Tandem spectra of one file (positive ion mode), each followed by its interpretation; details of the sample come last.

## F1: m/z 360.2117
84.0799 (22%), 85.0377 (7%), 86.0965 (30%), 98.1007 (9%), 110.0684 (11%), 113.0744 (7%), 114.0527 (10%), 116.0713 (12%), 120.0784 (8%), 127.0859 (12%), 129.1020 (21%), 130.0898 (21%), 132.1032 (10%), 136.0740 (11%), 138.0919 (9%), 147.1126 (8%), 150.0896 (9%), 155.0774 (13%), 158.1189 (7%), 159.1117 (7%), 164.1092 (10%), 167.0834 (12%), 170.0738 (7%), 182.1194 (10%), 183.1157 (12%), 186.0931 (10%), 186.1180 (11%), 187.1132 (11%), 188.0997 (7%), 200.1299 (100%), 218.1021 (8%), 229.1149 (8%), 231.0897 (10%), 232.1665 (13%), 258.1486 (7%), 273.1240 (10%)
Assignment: Tentative composition C16H30N3O6+. RT = 162 s.
Peak assignments: 84.0799 C5H10N+; 86.0965 C5H12N+; 116.0713 C5H10NO2+; 127.0859 C6H11N2O+; 129.1020 C6H13N2O+; 138.0919 C8H12NO+; 147.1126 C6H15N2O2+; 159.1117 C7H15N2O2+; 183.1157 C14H15+; 200.1299 C13H16N2+•; 218.1021 C9H16NO5+

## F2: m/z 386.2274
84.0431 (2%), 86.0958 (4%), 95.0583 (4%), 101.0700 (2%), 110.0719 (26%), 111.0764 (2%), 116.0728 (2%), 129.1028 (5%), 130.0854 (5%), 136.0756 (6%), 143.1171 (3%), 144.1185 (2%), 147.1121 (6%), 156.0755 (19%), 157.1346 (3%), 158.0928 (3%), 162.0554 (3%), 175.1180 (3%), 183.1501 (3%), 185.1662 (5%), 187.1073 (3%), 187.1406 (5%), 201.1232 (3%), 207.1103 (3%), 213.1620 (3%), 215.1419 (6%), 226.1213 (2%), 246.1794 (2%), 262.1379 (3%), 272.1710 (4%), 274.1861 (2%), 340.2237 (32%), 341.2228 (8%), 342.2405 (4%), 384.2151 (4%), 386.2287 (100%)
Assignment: Tentative composition C18H32N3O6+. Likely class: Carboxylic acids and derivatives. A better scan would help confirm this. RT = 172 s.
Peak assignments: 86.0958 C5H12N+; 101.0700 C4H9N2O+; 110.0719 C5H8N3+; 129.1028 C6H13N2O+; 130.0854 C6H12NO2+; 136.0756 C8H10NO+; 143.1171 C7H15N2O+; 147.1121 C6H15N2O2+; 158.0928 C6H12N3O2+; 162.0554 C9H8NO2+; 183.1501 C10H19N2O+; 187.1073 C8H15N2O3+; 201.1232 C9H17N2O3+; 215.1419 C15H19O+; 340.2237 C17H30N3O4+ loss of CH2O2; 386.2287 C18H32N3O6+ (precursor)

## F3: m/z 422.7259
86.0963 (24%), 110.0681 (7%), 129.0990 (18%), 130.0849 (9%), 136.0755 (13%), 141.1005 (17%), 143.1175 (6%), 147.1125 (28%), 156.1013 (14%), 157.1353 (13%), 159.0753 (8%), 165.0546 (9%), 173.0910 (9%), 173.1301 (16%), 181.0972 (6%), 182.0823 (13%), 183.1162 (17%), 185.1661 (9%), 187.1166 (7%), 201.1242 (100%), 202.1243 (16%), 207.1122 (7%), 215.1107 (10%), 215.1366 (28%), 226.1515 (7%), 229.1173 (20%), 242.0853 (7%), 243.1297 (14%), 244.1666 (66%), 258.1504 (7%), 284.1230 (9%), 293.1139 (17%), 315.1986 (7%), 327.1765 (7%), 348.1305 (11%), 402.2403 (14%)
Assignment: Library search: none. Formula: undetermined. Low-mass fragments fit 173.0910 C7H13N2O3+, 147.1125 C6H15N2O2+, 86.0963 C5H12N+. RT = 183 s

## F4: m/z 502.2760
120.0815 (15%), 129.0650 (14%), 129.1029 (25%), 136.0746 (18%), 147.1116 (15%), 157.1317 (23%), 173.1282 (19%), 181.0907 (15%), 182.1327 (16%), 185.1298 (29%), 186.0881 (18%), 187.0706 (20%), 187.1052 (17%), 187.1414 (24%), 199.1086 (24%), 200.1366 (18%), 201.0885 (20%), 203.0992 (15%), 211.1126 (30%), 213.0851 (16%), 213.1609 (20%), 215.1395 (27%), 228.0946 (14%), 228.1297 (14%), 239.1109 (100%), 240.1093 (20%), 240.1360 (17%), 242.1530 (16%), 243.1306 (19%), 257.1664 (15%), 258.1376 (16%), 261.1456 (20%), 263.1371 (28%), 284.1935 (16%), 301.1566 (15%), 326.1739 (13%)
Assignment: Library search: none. Formula: undetermined. Low-mass fragments fit 129.1029 C6H13N2O+, 129.0650 C5H9N2O2+, 120.0815 C8H10N+. RT = 186 s

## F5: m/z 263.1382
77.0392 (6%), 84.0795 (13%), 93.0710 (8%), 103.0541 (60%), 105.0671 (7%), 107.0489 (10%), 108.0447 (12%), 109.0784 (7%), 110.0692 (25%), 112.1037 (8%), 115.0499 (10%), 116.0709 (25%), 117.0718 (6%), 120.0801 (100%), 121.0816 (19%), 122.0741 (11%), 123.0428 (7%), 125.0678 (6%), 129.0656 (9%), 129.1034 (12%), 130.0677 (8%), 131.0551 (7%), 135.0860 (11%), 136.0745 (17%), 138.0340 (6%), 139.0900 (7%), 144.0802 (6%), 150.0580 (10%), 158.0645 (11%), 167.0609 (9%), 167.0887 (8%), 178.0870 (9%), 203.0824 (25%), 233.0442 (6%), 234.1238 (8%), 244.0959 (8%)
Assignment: Ion C14H19N2O3+, likely [M+H]+ of C14H18N2O3; structure open. Likely class: Carboxylic acids and derivatives. RT = 187 s.
Peak assignments: 77.0392 C6H5+; 103.0541 C8H7+; 107.0489 C7H7O+; 108.0447 C6H6NO+; 115.0499 C4H7N2O2+; 116.0709 C5H10NO2+; 120.0801 C8H10N+; 129.0656 C5H9N2O2+; 144.0802 C10H10N+; 167.0609 C11H7N2+ loss of C3H12O3; 178.0870 C10H12NO2+ loss of C4H7NO; 203.0824 C11H11N2O2+ loss of C3H8O

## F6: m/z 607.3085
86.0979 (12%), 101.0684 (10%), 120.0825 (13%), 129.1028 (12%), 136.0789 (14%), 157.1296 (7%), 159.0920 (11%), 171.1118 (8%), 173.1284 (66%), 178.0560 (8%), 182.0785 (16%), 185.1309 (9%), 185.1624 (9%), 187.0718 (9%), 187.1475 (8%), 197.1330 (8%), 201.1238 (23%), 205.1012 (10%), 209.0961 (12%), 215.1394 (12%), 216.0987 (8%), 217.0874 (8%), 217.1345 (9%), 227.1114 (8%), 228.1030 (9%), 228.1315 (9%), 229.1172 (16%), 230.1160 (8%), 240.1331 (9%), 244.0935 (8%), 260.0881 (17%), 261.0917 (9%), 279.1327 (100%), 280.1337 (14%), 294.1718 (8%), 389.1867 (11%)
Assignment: Tentative composition C28H43N6O9+. A better scan would help confirm this. RT = 194 s.
Peak assignments: 129.1028 C6H13N2O+; 159.0920 C10H11N2+; 171.1118 C8H15N2O2+; 173.1284 C8H17N2O2+; 187.1475 C14H19+; 197.1330 C15H17+; 201.1238 C9H17N2O3+; 205.1012 C16H13+; 209.0961 C15H13O+; 215.1394 C10H19N2O3+; 217.1345 C13H17N2O+; 229.1172 C10H17N2O4+; 244.0935 C9H14N3O5+; 260.0881 C9H14N3O6+; 294.1718 C17H20N5+

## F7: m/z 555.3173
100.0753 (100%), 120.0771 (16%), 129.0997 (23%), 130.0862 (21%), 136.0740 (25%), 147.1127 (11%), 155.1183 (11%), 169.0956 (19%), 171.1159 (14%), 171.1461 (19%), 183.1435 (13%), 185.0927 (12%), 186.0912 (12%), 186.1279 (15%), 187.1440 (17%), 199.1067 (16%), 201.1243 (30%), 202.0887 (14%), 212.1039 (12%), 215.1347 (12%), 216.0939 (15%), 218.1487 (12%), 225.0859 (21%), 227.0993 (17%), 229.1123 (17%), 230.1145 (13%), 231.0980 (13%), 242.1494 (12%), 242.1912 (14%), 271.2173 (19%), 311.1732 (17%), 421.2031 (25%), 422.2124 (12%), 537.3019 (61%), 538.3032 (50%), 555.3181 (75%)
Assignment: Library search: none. Formula: undetermined. Low-mass fragments fit 171.1159 C13H15+, 155.1183 C8H15N2O+, 147.1127 C6H15N2O2+, 130.0862 C6H12NO2+. RT = 195 s

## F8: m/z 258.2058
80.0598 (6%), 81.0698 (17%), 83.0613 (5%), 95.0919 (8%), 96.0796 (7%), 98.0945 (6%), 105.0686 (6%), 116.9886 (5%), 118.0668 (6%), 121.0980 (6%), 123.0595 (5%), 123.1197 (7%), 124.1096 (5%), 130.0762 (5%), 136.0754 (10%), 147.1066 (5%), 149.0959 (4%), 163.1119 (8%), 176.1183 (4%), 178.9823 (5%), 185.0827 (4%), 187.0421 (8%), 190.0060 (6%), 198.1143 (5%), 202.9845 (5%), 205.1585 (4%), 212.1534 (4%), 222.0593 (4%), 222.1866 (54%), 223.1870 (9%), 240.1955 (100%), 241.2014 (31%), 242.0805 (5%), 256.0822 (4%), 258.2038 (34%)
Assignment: Ion C14H28NO3+, likely [M+H]+ of C14H27NO3; structure open. RT = 203 s.
Peak assignments: 81.0698 C6H9+; 136.0754 C8H10NO+; 163.1119 C11H15O+ loss of C3H13NO2; 205.1585 C14H21O+ loss of 2 H2O + NH3; 240.1955 C14H26NO2+ loss of H2O; 258.2038 C14H28NO3+ (precursor)

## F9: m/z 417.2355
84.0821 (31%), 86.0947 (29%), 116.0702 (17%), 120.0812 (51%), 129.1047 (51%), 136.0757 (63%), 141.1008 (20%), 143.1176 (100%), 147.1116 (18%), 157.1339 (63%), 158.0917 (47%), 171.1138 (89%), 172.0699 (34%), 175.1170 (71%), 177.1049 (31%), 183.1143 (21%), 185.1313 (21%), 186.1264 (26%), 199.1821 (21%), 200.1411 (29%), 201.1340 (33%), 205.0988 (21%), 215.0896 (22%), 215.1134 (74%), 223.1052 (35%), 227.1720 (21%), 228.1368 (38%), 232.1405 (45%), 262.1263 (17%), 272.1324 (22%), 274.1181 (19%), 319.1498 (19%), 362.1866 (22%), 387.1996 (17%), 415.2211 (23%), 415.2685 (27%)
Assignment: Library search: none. Formula: undetermined. Low-mass fragments fit 158.0917 C6H12N3O2+, 157.1339 C8H17N2O+, 136.0757 C8H10NO+, 120.0812 C8H10N+, 116.0702 C5H10NO2+. RT = 207 s

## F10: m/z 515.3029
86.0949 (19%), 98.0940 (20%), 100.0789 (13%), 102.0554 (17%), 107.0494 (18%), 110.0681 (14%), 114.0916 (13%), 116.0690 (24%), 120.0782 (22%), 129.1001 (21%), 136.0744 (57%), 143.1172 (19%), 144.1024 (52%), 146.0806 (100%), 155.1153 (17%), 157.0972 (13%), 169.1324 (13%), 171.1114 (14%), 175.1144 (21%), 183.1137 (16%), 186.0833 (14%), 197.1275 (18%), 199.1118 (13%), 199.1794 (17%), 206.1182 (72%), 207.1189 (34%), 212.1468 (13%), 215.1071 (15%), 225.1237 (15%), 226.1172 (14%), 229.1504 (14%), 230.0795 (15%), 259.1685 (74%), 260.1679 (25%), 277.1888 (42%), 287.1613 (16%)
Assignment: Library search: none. Formula: undetermined. Low-mass fragments fit 157.0972 C7H13N2O2+, 146.0806 C6H12NO3+, 144.1024 C7H14NO2+, 114.0916 C6H12NO+, 107.0494 C7H7O+, 102.0554 C4H8NO2+. RT = 213 s

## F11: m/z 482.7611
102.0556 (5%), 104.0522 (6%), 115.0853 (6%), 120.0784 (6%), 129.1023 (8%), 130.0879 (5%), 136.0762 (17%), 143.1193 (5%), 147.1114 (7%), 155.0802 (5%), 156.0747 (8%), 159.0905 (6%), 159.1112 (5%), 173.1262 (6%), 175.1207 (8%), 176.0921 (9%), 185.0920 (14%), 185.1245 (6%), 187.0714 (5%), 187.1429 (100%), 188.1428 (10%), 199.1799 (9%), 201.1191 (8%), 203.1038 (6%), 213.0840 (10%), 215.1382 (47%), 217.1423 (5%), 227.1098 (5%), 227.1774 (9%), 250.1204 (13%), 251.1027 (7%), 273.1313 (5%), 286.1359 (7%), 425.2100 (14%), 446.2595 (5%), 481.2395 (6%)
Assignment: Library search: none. Formula: undetermined. Low-mass fragments fit 136.0762 C8H10NO+, 129.1023 C6H13N2O+, 102.0556 C4H8NO2+. RT = 214 s

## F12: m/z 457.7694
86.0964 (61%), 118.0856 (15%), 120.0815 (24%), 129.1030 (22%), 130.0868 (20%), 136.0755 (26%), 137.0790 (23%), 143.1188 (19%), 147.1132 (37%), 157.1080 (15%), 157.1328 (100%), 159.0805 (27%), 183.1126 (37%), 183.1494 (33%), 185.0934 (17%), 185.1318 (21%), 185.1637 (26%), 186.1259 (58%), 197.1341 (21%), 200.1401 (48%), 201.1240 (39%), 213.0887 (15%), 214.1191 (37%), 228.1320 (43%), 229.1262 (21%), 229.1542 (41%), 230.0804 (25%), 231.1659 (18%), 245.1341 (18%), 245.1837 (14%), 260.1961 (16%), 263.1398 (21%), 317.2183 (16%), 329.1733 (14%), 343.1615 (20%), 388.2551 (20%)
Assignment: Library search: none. Formula: undetermined. Low-mass fragments fit 157.1080 C6H13N4O+, 130.0868 C6H12NO2+, 129.1030 C6H13N2O+, 120.0815 C8H10N+, 118.0856 C5H12NO2+, 86.0964 C5H12N+. RT = 217 s

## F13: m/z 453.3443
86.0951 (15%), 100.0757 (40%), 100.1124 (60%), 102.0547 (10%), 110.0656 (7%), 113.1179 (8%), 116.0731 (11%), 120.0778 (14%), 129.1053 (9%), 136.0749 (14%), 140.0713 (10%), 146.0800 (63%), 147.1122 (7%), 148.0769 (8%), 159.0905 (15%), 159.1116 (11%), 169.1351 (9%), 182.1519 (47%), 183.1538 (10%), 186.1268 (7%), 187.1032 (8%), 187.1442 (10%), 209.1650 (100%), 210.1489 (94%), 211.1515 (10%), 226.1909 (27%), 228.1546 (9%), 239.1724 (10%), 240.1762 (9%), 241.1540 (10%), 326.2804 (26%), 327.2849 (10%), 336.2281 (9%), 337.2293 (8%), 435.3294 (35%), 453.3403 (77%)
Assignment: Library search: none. Formula: undetermined. Low-mass fragments fit 147.1122 C6H15N2O2+, 140.0713 C7H10NO2+, 102.0547 C4H8NO2+, 100.1124 C6H14N+, 100.0757 C5H10NO+. RT = 217 s

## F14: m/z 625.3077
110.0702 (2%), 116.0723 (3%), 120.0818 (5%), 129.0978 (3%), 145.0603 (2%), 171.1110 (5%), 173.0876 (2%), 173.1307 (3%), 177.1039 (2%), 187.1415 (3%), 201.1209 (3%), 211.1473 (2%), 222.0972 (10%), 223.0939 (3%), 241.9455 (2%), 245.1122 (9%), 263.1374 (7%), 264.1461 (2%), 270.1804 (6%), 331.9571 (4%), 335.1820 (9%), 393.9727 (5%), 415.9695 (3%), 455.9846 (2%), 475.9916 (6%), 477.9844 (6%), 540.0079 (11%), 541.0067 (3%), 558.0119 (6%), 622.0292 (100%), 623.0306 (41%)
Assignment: Ion C29H45N4O11+, likely [M+H]+ of C29H44N4O11; structure open. Some main peaks are unassigned, so the spectrum may be mixed. RT = 223 s

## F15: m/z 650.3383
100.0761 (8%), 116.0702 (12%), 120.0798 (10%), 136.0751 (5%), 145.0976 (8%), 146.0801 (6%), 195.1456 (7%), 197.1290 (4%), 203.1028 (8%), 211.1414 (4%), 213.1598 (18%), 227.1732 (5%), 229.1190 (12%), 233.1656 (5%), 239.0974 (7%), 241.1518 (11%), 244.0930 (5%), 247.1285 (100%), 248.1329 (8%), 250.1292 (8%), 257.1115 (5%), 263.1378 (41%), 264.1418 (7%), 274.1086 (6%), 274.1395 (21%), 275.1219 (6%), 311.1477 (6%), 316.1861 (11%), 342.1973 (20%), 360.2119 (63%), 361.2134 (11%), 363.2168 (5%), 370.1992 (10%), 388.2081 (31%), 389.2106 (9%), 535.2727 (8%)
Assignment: Ion C31H48N5O10+, likely [M+H]+ of C31H47N5O10; structure open. Likely class: Carboxylic acids and derivatives. RT = 231 s.
Peak assignments: 100.0761 C5H10NO+; 116.0702 C5H10NO2+; 120.0798 C8H10N+; 136.0751 C8H10NO+; 145.0976 C6H13N2O2+; 195.1456 C6H19N4O3+; 197.1290 C10H17N2O2+; 203.1028 C8H15N2O4+; 213.1598 C11H21N2O2+; 229.1190 C10H17N2O4+; 233.1656 C14H21N2O+; 239.0974 C6H15N4O6+; 244.0930 C9H14N3O5+; 247.1285 C10H19N2O5+; 274.1395 C11H20N3O5+; 311.1477 C16H23O6+; 316.1861 C14H26N3O5+; 360.2119 C16H30N3O6+; 388.2081 C17H30N3O7+

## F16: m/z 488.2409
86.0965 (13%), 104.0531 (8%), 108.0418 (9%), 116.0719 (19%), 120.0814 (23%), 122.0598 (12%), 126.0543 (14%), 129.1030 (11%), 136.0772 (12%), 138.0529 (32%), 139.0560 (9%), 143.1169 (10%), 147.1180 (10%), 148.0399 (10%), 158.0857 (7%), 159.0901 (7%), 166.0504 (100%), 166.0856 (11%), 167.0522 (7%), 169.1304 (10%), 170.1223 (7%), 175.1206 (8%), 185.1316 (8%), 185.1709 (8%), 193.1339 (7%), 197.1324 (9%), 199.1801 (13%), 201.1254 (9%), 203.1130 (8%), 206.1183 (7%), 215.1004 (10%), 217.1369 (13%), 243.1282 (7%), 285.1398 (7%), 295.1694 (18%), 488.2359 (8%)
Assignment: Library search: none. Formula: undetermined. Low-mass fragments fit 129.1030 C6H13N2O+, 120.0814 C8H10N+, 86.0965 C5H12N+. RT = 234 s

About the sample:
Source: Mus musculus
Instrument: maXis
Preparation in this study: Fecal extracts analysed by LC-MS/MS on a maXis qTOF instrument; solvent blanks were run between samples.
This injection: treatment: antibiotics (ampicillin, vancomycin, neomycin, metronidazole) and bile acid gavage; material: feces; method: maXis qTOF, LC-MS/MS; time: before antibiotics
Data set: Antibiotic Mice Gavage Fecal Longitudinal Study
